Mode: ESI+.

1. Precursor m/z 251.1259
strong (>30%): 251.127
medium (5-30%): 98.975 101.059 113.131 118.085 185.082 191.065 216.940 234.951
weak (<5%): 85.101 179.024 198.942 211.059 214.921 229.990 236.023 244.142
Ion formula probably C12H20NaO4+. This scan alone may not settle the call. Eluted at 133 s.

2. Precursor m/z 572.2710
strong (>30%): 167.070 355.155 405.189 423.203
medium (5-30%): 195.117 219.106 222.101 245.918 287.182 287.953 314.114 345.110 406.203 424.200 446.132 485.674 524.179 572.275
Likely formula C27H38O12 ([M+NH4]+, ion C27H42NO12+). Eluted at 182 s.
Fragment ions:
  572.275 C27H42NO12+ precursor
  446.132 C18H24NO12+
  424.200 C21H30NO8+
  423.203 C22H31O8+
  405.189 C22H29O7+
  195.117 C15H15+
  167.070 C9H11O3+
Structure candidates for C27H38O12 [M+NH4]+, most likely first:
  38% Ssioriside, COc1cc(CC(CO)C(COC2OCC(O)C(O)C2O)Cc2cc(OC)c(O)c(OC)c2)cc(OC)c1O
  62% something else

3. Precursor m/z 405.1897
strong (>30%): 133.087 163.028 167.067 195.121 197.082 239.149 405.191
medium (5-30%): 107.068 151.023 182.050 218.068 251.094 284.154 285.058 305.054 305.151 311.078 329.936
Ion formula probably C22H29O7+. Another ion of the same compound would help confirm this. Eluted at 183 s.

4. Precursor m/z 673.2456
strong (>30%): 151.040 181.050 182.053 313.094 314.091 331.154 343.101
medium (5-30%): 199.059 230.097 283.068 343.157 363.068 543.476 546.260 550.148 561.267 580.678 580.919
Likely formula C34H40O14 ([M+H]+, ion C34H41O14+). This scan alone may not settle the call. Eluted at 211 s.
Fragment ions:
  343.101 C15H19O9+
  331.154 C19H23O5+
  313.094 C14H17O8+
  283.068 C9H15O10+
  199.059 C9H11O5+
  181.050 C9H9O4+
  151.040 C8H7O3+

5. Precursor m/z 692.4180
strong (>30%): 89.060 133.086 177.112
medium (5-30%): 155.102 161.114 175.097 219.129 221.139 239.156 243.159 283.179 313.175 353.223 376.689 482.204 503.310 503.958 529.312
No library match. Formula: undetermined. Small ions: 89.060 C4H9O2+. Eluted at 225 s.

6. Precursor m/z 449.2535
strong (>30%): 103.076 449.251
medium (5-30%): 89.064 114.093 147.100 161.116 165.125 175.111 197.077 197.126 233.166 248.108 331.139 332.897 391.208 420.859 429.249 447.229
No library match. Formula: undetermined. Mass differences fit HF to 429.249. Small ions: 114.093 C6H12NO+. Eluted at 254 s.

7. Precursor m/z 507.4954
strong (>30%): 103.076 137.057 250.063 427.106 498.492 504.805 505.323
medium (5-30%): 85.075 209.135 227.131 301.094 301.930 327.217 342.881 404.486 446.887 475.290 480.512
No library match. Formula: undetermined. Small ions: 85.075 C4H9N2+. Eluted at 257 s.

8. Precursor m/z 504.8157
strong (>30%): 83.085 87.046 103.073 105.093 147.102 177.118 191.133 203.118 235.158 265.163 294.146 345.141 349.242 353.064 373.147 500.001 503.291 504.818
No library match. Formula: undetermined. Small ions: 105.093 C5H13O2+, 87.046 C4H7O2+, 83.085 C6H11+. Eluted at 257 s.

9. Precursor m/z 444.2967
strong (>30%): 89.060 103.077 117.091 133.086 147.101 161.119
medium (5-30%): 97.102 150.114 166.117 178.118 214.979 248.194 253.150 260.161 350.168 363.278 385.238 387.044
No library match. Formula: undetermined. Small ions: 103.077 C5H11O2+, 97.102 C7H13+, 89.060 C4H9O2+. Eluted at 265 s.

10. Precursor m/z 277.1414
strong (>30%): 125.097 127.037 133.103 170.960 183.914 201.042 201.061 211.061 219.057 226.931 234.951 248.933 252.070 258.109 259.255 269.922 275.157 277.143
The ion is C14H22NaO4+. Another ion of the same compound would help confirm this. Some main peaks are unassigned, so the spectrum may be mixed. Eluted at 270 s.

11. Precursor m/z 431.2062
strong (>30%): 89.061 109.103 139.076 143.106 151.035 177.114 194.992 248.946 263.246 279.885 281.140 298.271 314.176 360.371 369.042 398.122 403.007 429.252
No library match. Formula: undetermined. Small ions: 109.103 C8H13+, 89.061 C4H9O2+. Eluted at 298 s.

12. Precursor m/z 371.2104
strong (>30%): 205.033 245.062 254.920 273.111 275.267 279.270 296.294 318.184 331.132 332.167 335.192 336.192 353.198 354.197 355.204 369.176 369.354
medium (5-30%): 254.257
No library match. Formula: undetermined. Mass differences fit H2O to 353.198, 2 H2O to 335.192. Eluted at 356 s.

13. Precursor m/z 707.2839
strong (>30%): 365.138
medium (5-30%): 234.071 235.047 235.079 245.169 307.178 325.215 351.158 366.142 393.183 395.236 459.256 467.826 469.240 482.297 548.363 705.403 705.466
[2M+Na]+ of C20H22O5; a weak lead is Di(propylene glycol) dibenzoate, CC(COCC(C)OC(=O)c1ccccc1)OC(=O)c1ccccc1 or something close to it. Another ion of the same compound would help confirm this. Eluted at 357 s.
Fragment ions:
  307.178 C14H27O7+
  235.047 C8H11O8+

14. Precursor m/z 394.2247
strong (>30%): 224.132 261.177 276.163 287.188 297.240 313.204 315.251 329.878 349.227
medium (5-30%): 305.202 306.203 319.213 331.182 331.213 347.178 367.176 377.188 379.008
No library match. Formula candidates: C18H36NO6S+, score 0.26. Eluted at 360 s.

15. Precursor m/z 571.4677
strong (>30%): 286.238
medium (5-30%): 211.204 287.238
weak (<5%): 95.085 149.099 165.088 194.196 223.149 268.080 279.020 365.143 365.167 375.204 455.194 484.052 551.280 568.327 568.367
[2M+H]+ of C16H31NO3; a weak lead is Gly-C14:0, CCCCCCCCCCCCCC(=O)NCC(=O)O or something close to it. Another ion of the same compound would help confirm this. Eluted at 368 s.
Fragment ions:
  287.238 C20H31O+
  286.238 C16H32NO3+
  211.204 C14H27O+
  95.085 C7H11+

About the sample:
Species: Homo sapiens
Mass spectrometer: maXis
Study design: Skin swabs from healthy women were analysed by LC-MS/MS to study chemical changes on facial skin relevant to a beauty product. Samples come from several skin sites (A and B series, sites 01-03) across panelists and plates, with blanks and a reference personal care product.
Method: C18 reverse phase, ESI positive, maXis
Extract: ethanol-water 1:1
Material: facial skin swab
Clinical group: healthy
Title: Shiseido skin samples
Tags: skin, beauty products
MassIVE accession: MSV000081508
